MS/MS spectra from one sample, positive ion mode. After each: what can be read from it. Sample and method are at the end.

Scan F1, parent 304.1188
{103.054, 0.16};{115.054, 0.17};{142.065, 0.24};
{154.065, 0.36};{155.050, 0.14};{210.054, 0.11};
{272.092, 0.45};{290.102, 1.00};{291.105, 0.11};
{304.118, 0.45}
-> Likely formula C16H17NO5 ([M+H]+, ion C16H18NO5+). Eluted at 297 s.
Peaks: 304.118 = C16H18NO5+ (precursor); 290.102 = C15H16NO5+ loss of CH2; 272.092 = C15H14NO4+ loss of CH4O; 210.054 = C13H8NO2+ loss of C3H10O3; 155.050 = C11H7O+; 154.065 = C11H8N+; 142.065 = C10H8N+; 115.054 = C9H7+; 103.054 = C8H7+
Structure candidates for C16H17NO5 [M+H]+, most likely first: COC(=O)c1cn(CCO)c(C(O)c2ccccc2)cc1=O (in silico): 12%; something else: 88%

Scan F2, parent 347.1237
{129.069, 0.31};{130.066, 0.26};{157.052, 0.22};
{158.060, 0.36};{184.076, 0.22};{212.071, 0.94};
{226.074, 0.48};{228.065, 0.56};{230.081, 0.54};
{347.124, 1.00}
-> Likely formula C17H18N2O6 ([M+H]+, ion C17H19N2O6+). Eluted at 301 s.
Peaks: 347.124 = C17H19N2O6+ (precursor); 230.081 = C13H12NO3+; 228.065 = C13H10NO3+; 226.074 = C13H10N2O2+•; 212.071 = C13H10NO2+; 184.076 = C12H10NO+; 158.060 = C10H8NO+; 157.052 = C10H7NO+•; 129.069 = C10H9+

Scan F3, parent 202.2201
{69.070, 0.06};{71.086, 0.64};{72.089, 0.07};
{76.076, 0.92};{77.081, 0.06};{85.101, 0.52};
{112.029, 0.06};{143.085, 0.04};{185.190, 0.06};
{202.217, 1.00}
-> Unassigned. Eluted at 301 s.

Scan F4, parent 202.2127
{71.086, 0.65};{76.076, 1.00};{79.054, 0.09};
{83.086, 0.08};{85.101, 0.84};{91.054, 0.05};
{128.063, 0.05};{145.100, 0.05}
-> Not annotated. Eluted at 309 s.

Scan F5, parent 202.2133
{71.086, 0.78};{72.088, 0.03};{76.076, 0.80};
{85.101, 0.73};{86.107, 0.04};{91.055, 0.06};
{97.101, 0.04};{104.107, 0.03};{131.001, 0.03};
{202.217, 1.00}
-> Likely formula C12H27NO ([M+H]+, ion C12H28NO+). Eluted at 312 s.
Peaks: 202.217 = C12H28NO+ (precursor); 104.107 = C5H14NO+ loss of C7H14; 97.101 = C7H13+; 85.101 = C6H13+; 76.076 = C3H10NO+; 71.086 = C5H11+

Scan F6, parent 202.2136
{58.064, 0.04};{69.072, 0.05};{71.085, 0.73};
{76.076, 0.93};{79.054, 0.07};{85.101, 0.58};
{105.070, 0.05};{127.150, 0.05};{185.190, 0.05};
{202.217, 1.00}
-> Likely formula C12H27NO ([M+H]+, ion C12H28NO+). Eluted at 314 s.
Peaks: 202.217 = C12H28NO+ (precursor); 185.190 = C12H25O+ loss of NH3; 85.101 = C6H13+; 76.076 = C3H10NO+; 71.085 = C5H11+; 58.064 = C3H8N+

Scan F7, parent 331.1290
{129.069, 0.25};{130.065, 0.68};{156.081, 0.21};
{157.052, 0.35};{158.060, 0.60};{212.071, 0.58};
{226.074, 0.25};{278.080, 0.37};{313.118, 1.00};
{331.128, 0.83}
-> Tentative composition C17H19N2O5+. Another ion of the same compound would help confirm this. Eluted at 315 s.
Peaks: 331.128 = C17H19N2O5+ (precursor); 313.118 = C17H17N2O4+ loss of H2O; 278.080 = C17H12NO3+ loss of 2 H2O + NH3; 226.074 = C13H10N2O2+•; 212.071 = C13H10NO2+; 158.060 = C10H8NO+; 157.052 = C10H7NO+•; 156.081 = C11H10N+; 130.065 = C9H8N+; 129.069 = C10H9+

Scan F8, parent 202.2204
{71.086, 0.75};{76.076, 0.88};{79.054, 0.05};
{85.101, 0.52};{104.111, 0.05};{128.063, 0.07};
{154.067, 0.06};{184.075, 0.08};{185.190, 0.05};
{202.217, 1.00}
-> Unknown. Eluted at 320 s.

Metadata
Organism or sample type: Talaromyces amestolkiae
Mass spectrometer: impact II
Preparation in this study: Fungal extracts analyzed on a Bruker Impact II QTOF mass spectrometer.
Material: fungal extract
Study: Set of Amazonian fungal strains part 3
